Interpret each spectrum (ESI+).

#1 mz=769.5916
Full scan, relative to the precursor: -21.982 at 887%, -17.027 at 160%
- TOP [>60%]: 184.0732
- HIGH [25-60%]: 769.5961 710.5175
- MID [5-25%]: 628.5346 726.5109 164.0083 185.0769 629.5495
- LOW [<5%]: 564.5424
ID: Probably PC O-36:4, C44H82NO7P, as [M+H]+. The selected precursor is its M+1 isotope peak. (p = 0.87). It comes off at 8.0 min. Collision energy 23.

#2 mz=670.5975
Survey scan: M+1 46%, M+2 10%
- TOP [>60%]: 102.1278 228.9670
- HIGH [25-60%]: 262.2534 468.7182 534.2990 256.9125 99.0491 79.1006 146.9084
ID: Composition C40H80NO6+; not identified further. This scan alone may not settle the call. Much of the strong signal is not assigned to this ion. It comes off at 8.2 min. Collision energy 23.

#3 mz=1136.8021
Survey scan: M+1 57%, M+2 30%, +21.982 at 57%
- TOP [>60%]: 632.6327 [C42H82NO2+]
- HIGH [25-60%]: 264.2683 [C18H34N+]
- MID [5-25%]: 614.6224 1118.7911 [C60H112NO17+ (loss of H2O)] 956.7383 [C54H102NO12+] 794.6851 [C48H92NO7+]
- LOW [<5%]: 602.6226 282.2788 [C18H36NO+] 633.6363
ID: C60H114NO18+; most likely C60H113NO18 as [M+H]+. No structure assigned. Class: Sphingolipids. (p = 0.98). It comes off at 8.1 min. Collision energy 23.
Chance of each structure for C60H113NO18 [M+H]+: CCCCCCCCCCCCCC=CC(O)C(COC1OC(CO)C(OC2OC(CO)C(OC3OC(CO)C(O)C(O)C3O)C(O)C2O)C(O)C1O)NC(=O)CCCCCCCCCCCCCCCCCCCCCCC 22%; CCCCCCCCCCCCCC=CC(O)C(COC1OC(CO)C(O)C(OC2OC(CO)C(O)C(O)C2O)C1OC1OC(CO)C(O)C(O)C1O)NC(=O)CCCCCCCCCCCCCCCCCCCCCCC 11%; CCCCCCCCCCCCCC=CC(O)C(COC1OC(COC2OC(CO)C(OC3OC(CO)C(O)C(O)C3O)C(O)C2O)C(O)C(O)C1O)NC(=O)CCCCCCCCCCCCCCCCCCCCCCC 9%; iGb3Cer d18:1/24:0, CCCCCCCCCCCCCC=CC(O)C(COC1OC(CO)C(OC2OC(CO)C(O)C(OC3OC(CO)C(O)C(O)C3O)C2O)C(O)C1O)NC(=O)CCCCCCCCCCCCCCCCCCCCCCC 8%; not listed 50%

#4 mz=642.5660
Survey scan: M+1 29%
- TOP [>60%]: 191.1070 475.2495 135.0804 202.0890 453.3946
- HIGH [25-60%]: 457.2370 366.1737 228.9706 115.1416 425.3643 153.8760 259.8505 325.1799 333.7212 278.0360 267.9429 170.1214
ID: Tentative composition C38H76NO6+. It comes off at 8.2 min. Collision energy 23.

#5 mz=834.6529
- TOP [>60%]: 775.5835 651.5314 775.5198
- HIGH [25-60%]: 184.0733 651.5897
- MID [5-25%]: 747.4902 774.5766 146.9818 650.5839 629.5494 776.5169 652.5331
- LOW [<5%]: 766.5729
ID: Composition C47H91N2NaO6P+; not identified further. The selected precursor is its M+1 isotope peak. The spectrum may be mixed. It comes off at 8.0 min. Collision energy 23.

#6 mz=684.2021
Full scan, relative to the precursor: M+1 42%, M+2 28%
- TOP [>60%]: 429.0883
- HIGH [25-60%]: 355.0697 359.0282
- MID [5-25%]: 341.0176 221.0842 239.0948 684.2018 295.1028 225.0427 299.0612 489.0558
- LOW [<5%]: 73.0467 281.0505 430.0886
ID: Likely siloxane background ion. (p = 0.95). It comes off at 8.1 min. Collision energy 23.

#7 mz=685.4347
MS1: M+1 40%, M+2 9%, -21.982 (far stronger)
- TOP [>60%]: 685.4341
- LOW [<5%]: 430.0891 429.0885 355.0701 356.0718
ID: Composition C42H63NaO4P+; not identified further. Another ion of the same compound would help confirm this. It comes off at 8.2 min. Collision energy 23.

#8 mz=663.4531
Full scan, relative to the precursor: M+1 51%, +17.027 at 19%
- TOP [>60%]: 607.3900 [C38H56O4P+ (loss of C4H8)] 551.3276 [C34H48O4P+]
- HIGH [25-60%]: 663.4523 [C42H64O4P+ (precursor)]
- MID [5-25%]: 495.2654 [C30H40O4P+]
ID: Likely Tris(2,4-di-tert-butylphenyl)phosphate, CC(C)(C)c1ccc(OP(=O)(Oc2ccc(C(C)(C)C)cc2C(C)(C)C)Oc2ccc(C(C)(C)C)cc2C(C)(C)C)c(C(C)(C)C)c1 (C42H63O4P, [M+H]+). Class: Organic phosphoric acids and derivatives. (p = 0.78). It comes off at 8.1 min. Collision energy 23.
Chance of each structure for C42H63O4P [M+H]+: Tris(2,4-di-tert-butylphenyl)phosphate, CC(C)(C)c1ccc(OP(=O)(Oc2ccc(C(C)(C)C)cc2C(C)(C)C)Oc2ccc(C(C)(C)C)cc2C(C)(C)C)c(C(C)(C)C)c1 78%; not listed 22%

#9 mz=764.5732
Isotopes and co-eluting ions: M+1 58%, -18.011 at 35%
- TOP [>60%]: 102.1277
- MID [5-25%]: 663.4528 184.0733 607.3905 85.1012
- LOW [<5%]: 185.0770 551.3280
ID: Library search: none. No confident formula. It comes off at 8.1 min. Collision energy 23.

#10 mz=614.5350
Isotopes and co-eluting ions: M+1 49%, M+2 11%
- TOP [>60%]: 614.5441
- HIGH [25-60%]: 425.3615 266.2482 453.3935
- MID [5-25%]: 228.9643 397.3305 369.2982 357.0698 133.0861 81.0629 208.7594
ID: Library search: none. Candidate ion formulas, none certain: C36H72NO6+ 0.88. If C36H72NO6+: main product ions: 453.3935 C28H53O4+, 425.3615 C26H49O4+, 397.3305 C24H45O4+, 266.2482 C17H32NO+. It comes off at 8.0 min. Collision energy 23.

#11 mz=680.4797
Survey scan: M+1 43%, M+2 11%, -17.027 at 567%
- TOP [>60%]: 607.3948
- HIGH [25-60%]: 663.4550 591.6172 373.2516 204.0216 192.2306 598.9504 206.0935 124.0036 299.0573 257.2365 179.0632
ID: Tentative composition C42H67NO4P+. It comes off at 8.1 min. Collision energy 23.

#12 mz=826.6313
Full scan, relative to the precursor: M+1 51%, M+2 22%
- TOP [>60%]: 184.0731 [C5H15NO4P+]
- HIGH [25-60%]: 767.4965
- MID [5-25%]: 162.9556 826.6319 [C47H89NO8P+ (precursor)]
- LOW [<5%]: 783.5272
ID: Tentative composition C47H89NO8P+. Class: Glycerophospholipids. This scan alone may not settle the call. (p = 0.87). It comes off at 8.1 min. Collision energy 23.

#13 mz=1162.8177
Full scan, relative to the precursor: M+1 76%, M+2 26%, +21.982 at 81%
- TOP [>60%]: 658.6485 [C44H84NO2+]
- HIGH [25-60%]: 264.2684 [C18H34N+] 640.6382
- MID [5-25%]: 1144.8066 [C62H114NO17+ (loss of H2O)] 982.7524 820.7011 [C50H94NO7+] 810.5968 628.6401
- LOW [<5%]: 282.2797 659.6503
ID: Tentatively CCCCCC=CCCC=CC(O)C(COC1OC(CO)C(OC2OC(CO)C(OC3OC(CO)C(O)C(O)C3O)C(O)C2O)C(O)C1O)NC(=O)CCCCCCCCCCCCCCCCCCCCCCCCCCCCC or a related isomer (C62H115NO18, [M+H]+). Class: Sphingolipids. (p = 0.53). It comes off at 8.2 min. Collision energy 23.
Chance of each structure for C62H115NO18 [M+H]+: CCCCCCCCC=CCCCCCCCCCCCCCCCC(=O)NC(COC1OC(CO)C(OC2OC(CO)C(OC3OC(CO)C(O)C(O)C3O)C(O)C2O)C(O)C1O)C(O)C=CCCCCCCCCCCCCC 16%; iGb3Cer d18:1/26:1, CCCCCCCCC=CCCCCCCCCCCCCCCCC(=O)NC(COC1OC(CO)C(OC2OC(CO)C(O)C(OC3OC(CO)C(O)C(O)C3O)C2O)C(O)C1O)C(O)C=CCCCCCCCCCCCCC 3%; CCCCCC=CCCC=CC(O)C(COC1OC(CO)C(OC2OC(CO)C(OC3OC(CO)C(O)C(O)C3O)C(O)C2O)C(O)C1O)NC(=O)CCCCCCCCCCCCCCCCCCCCCCCCCCCCC 3%; not listed 78%

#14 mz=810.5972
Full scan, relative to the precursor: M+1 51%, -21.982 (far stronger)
- TOP [>60%]: 810.5966 [C44H86NNaO8P+ (precursor)] 751.5228 [C41H77NaO8P+ (loss of C3H9N)]
- HIGH [25-60%]: 627.5311 [C39H72NaO4+]
- MID [5-25%]: 184.0733 146.9817 [C2H5NaO4P+] 605.5500 [C39H73O4+] 86.0964 [C5H12N+]
ID: Composition C44H86NNaO8P+; not identified further. This scan alone may not settle the call. (p = 0.93). It comes off at 8.1 min. Collision energy 23.

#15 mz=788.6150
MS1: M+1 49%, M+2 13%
- TOP [>60%]: 184.0732 [C5H15NO4P+]
- HIGH [25-60%]: 788.6151 [C44H87NO8P+ (precursor)]
ID: Probably PC 36:1, C44H86NO8P, as [M+H]+. This scan alone may not settle the call. (p = 0.88). It comes off at 8.2 min. Collision energy 23.

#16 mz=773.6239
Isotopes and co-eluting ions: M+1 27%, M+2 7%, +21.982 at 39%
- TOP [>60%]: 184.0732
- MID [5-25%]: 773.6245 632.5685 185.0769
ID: Probably PC O-36:2, C44H86NO7P, as [M+H]+. The selected precursor is its M+1 isotope peak. (p = 0.77). It comes off at 8.1 min. Collision energy 23.

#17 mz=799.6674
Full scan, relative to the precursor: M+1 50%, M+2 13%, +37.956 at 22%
- TOP [>60%]: 184.0731 [C5H15NO4P+]
ID: C46H92N2O6P+; most likely C46H91N2O6P as [M+H]+. No structure assigned. This scan alone may not settle the call. (p = 0.85). It comes off at 8.1 min. Collision energy 23.

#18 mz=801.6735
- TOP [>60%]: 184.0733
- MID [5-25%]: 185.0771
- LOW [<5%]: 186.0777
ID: Probably SM 41:2;O2, C46H91N2O6P, as [M+H]+. The selected precursor is its M+2 isotope peak. (p = 0.84) The spectrum may be mixed. It comes off at 8.1 min. Collision energy 23.

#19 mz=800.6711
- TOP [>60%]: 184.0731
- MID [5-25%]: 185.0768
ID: Probably SM 41:2;O2, C46H91N2O6P, as [M+H]+. The selected precursor is its M+1 isotope peak. (p = 0.83) The spectrum may be mixed. It comes off at 8.1 min. Collision energy 23.

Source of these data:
Sample origin: Homo sapiens
Instrument: Thermo Orbitrap Exploris 240
Study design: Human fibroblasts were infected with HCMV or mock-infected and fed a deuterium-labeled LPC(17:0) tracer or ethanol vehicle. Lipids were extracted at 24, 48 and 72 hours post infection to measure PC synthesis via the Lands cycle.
Sample metadata: time: 72 hours post infection; treatment: mock infection; strain: HFF-hTERT fibroblasts; material: cultured fibroblast cells
Data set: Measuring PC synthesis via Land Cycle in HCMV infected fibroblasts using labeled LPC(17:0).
